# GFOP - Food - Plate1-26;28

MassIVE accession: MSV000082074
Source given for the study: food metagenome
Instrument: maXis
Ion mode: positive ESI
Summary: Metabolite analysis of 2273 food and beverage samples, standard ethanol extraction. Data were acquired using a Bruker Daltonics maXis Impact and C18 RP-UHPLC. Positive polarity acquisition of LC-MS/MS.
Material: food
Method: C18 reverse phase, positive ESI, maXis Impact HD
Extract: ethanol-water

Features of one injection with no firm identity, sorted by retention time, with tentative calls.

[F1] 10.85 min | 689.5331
- STRONG, > 15 %: 689.5335 [C40H74NaO7+ (precursor)]
- WEAK, ≤ 15 %: 177.0546 [C10H9O3+] / 337.2745 [C21H37O3+] / 338.2764 / 353.2664 [C19H38NaO4+] / 354.2707 / 409.2931 [C22H42NaO5+] / 410.2976 / 547.4750 [C35H63O4+ (loss of C5H11NaO3)] / 548.4834
Interpretation: Best ion formula, uncertain: C40H74NaO7+.

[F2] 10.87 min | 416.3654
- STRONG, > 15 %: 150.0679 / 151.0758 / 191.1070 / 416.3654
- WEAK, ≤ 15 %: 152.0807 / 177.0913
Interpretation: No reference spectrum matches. Tentative formulas, best first: C24H51NO2P+ (score 0.10, explains 81%).

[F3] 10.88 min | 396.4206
- STRONG, > 15 %: 396.4205 [C26H54NO+ (precursor)]
- WEAK, ≤ 15 %: 88.0761 [C4H10NO+] / 102.0928 / 144.1384 [C8H18NO+] / 145.1444 / 172.1706 [C10H22NO+] / 284.2575 / 284.2974 / 340.3584 [C22H46NO+ (loss of C4H8)] / 379.3128
Interpretation: Likely formula C26H53NO ([M+H]+, ion C26H54NO+).
Candidates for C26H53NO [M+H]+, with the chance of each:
  N-octadecyloctanamide, CCCCCCCCCCCCCCCCCCNC(=O)CCCCCCC (0.44)
  16-methyl-N-octylheptadecanamide, CCCCCCCCNC(=O)CCCCCCCCCCCCCCC(C)C (0.13)
  none of these (0.43)

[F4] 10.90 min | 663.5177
- STRONG, > 15 %: 663.5175 [C38H72NaO7+ (precursor)]
- WEAK, ≤ 15 %: 313.2739 [C19H37O3+] / 314.2779 / 337.2757 [C21H37O3+] / 351.2508 [C19H36NaO4+] / 352.2544 / 407.2762 / 408.2789 / 617.5165 [C37H70NaO5+ (loss of CH2O2)]
Interpretation: Likely formula C38H72O7 ([M+Na]+, ion C38H72NaO7+). Likely class: Glycerolipids.
Candidates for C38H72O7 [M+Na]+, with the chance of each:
  CCCCCCCCCCCCCCCC(=O)OCC(CO)OC(=O)CCCCCCCC(=O)OCCCCCCCCCC (in silico) (0.07)
  CCCCCCCCCCCCCCCC(=O)OCC(CO)OC(=O)CCCCCCCCCCCCCCCC(=O)OCC (in silico) (0.04)
  none of these (0.89)

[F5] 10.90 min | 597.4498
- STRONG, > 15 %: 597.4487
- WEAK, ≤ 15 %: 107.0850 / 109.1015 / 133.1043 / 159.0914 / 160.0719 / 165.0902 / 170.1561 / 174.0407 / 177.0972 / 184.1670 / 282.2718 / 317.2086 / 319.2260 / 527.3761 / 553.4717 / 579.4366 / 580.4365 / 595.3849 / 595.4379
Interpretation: Best ion formula, uncertain: C36H62NaO5+.

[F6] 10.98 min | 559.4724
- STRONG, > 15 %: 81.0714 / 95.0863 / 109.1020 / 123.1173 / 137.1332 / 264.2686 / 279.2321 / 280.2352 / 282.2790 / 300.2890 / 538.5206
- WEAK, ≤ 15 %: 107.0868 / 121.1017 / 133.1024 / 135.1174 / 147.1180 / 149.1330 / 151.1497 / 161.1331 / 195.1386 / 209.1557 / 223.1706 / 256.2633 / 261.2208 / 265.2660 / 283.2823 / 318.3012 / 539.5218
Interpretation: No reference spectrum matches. Formula: undetermined. By mass alone: 161.1331 C12H17+, 149.1330 C11H17+, 147.1180 C11H15+, 137.1332 C10H17+, 135.1174 C10H15+, 123.1173 C9H15+, 121.1017 C9H13+, 109.1020 C8H13+, 95.0863 C7H11+.

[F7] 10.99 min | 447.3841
- STRONG, > 15 %: 135.0815 [C9H11O+] / 163.0755 [C10H11O2+] / 165.0912 [C10H13O2+] / 181.0860 [C10H13O3+] / 429.3736 [C29H49O2+ (loss of H2O)] / 430.3760
- WEAK, ≤ 15 %: 107.0853 [C8H11+] / 136.0843 / 139.0757 [C8H11O2+] / 151.0746 / 153.0898 / 163.1154 / 164.0782 / 166.0959 / 177.0927 / 179.1060 / 191.1069 [C12H15O2+] / 205.1228 [C13H17O2+] / 205.1677 / 401.3757 / 445.2457 / 445.2884 / 447.3787
Interpretation: Likely formula C29H50O3 ([M+H]+, ion C29H51O3+).
Candidates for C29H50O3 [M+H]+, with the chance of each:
  Tocopherylquinone, CC1=C(C)C(=O)C(CCC(C)(O)CCCC(C)CCCC(C)CCCC(C)C)=C(C)C1=O (0.50)
  CC1=C(C)C(=O)C2(CCC(C)CCCC(C)CCCC(C)CCCC(C)C)OC2(C)C1=O (0.06)
  CC1=C(C)C2=C(CCC(C)(CCCC(C)CCCC(C)CCCC(C)C)O2)C(C)(O)C1=O (0.06)
  Cc1c(O)c(C)c2c(c1CO)OC(C)(CCCC(C)CCCC(C)CCCC(C)C)CC2 (0.05)
  CC1=C(C)C(C)(O)C(=O)C2=C1OC(C)(CCCC(C)CCCC(C)CCCC(C)C)CC2 (0.04)
  none of these (0.29)

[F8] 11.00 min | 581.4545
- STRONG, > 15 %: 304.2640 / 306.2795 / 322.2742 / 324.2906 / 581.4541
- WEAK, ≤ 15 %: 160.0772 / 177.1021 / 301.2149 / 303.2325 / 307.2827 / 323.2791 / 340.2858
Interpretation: Best ion formula, uncertain: C36H62NaO4+. This ion alone may not settle the call. Some main peaks are unassigned, so the spectrum may be mixed.

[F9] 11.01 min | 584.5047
- STRONG, > 15 %: 304.2636 [C20H34NO+] / 306.2795 [C20H36NO+] / 307.2824 / 324.2904 [C20H38NO2+]
- WEAK, ≤ 15 %: 305.2655 / 325.2930
Interpretation: Likely formula C38H65NO3 ([M+H]+, ion C38H66NO3+).
Candidates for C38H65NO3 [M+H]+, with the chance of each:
  CCC=CCC=CCC=CCCCCCCCC(=O)NCCOC(=O)CCCCCCCC=CCC=CCCCCC (in silico) (0.11)
  none of these (0.89)

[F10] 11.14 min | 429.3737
- STRONG, > 15 %: 164.0837 [C10H12O2+•] / 165.0915 [C10H13O2+]
- WEAK, ≤ 15 %: 137.0961 [C9H13O+] / 149.0966 [C10H13O+] / 163.1123 [C11H15O+] / 166.0950 / 177.0913 [C11H13O2+] / 191.1074 [C12H15O2+] / 205.1228 [C13H17O2+] / 219.1386 [C14H19O2+] / 429.3730 [C29H49O2+ (precursor)]
Interpretation: Likely formula C29H48O2 ([M+H]+, ion C29H49O2+).
Candidates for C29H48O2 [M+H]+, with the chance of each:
  C=C(C)CCCC(C)CCCC(C)CCCC1(C)CCc2c(C)c(O)c(C)c(C)c2O1 (0.30)
  C=C(C)C(CCC(C)CCCC(C)C)CCC1(C)CCc2c(C)c(O)c(C)c(C)c2O1 (0.03)
  none of these (0.67)

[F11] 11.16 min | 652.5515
- STRONG, > 15 %: 147.1176 [C11H15+] / 261.2197 / 279.2318 [C18H31O2+] / 321.2399 / 337.2738 [C21H37O3+] / 338.2787 / 339.2904 [C21H39O3+] / 340.2942 / 353.2692 [C21H37O4+] / 355.2830 / 617.5108 / 650.5358
- WEAK, ≤ 15 %: 81.0717 / 95.0866 [C7H11+] / 109.0998 / 121.1027 / 123.1162 / 135.1173 [C10H15+] / 149.1324 [C11H17+] / 163.1481 [C12H19+] / 165.1261 / 243.2097 / 263.2361 / 280.2355 / 335.2584 [C21H35O3+] / 377.2688 / 599.5015 / 618.5154
Interpretation: Best ion formula, uncertain: C39H74NO6+. This ion alone may not settle the call.

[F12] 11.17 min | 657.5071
- STRONG, > 15 %: 657.5065 [C39H70NaO6+ (precursor)]
- WEAK, ≤ 15 %: 313.2713 / 319.2267 / 321.2376 / 322.2438 / 337.2744 [C21H37O3+] / 339.2901 [C21H39O3+] / 375.2531 / 377.2639
Interpretation: Likely formula C39H70O6 ([M+Na]+, ion C39H70NaO6+).

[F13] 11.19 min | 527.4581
- STRONG, > 15 %: 159.0919 [C10H11N2+] / 160.0760 [C10H10NO+] / 177.1027 [C10H13N2O+] / 509.4467 [C34H57N2O+ (loss of H2O)] / 527.4580 [C34H59N2O2+ (precursor)]
- WEAK, ≤ 15 %: 130.0661 [C9H8N+] / 132.0813 [C9H10N+] / 148.0759 [C9H10NO+] / 161.0800 / 178.1050 / 510.4533
Interpretation: [M+H]+ of C34H58N2O2; probably N-lignoceroyl-5-hydroxytryptamide, CCCCCCCCCCCCCCCCCCCCCCCC(=O)NCCc1c[nH]c2ccc(O)cc12 or a near isomer.
Candidates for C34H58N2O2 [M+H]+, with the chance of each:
  N-lignoceroyl-5-hydroxytryptamide, CCCCCCCCCCCCCCCCCCCCCCCC(=O)NCCc1c[nH]c2ccc(O)cc12 (0.79)
  none of these (0.21)

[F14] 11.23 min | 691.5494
- STRONG, > 15 %: 691.5491 [C40H76NaO7+ (precursor)]
- WEAK, ≤ 15 %: 339.2918 [C21H39O3+] / 353.2672 [C19H38NaO4+] / 354.2696 / 409.2934 [C22H42NaO5+]
Interpretation: Best ion formula, uncertain: C40H76NaO7+.

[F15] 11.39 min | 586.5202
- STRONG, > 15 %: 306.2798 [C20H36NO+] / 307.2824 / 324.2904 [C20H38NO2+]
- WEAK, ≤ 15 %: 325.2934
Interpretation: Likely formula C38H67NO3 ([M+H]+, ion C38H68NO3+). Likely class: Fatty Acyls.
Candidates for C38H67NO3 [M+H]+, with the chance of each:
  CCCCCC=CCC=CCCCCCCCC(=O)NCCOC(=O)CCCCCCCC=CCC=CCCCCC (in silico) (0.17)
  CCCCCC=CCC=CCCCCCCCC(=O)N(CCO)C(=O)CCCCCCCC=CCC=CCCCCC (0.14)
  none of these (0.69)
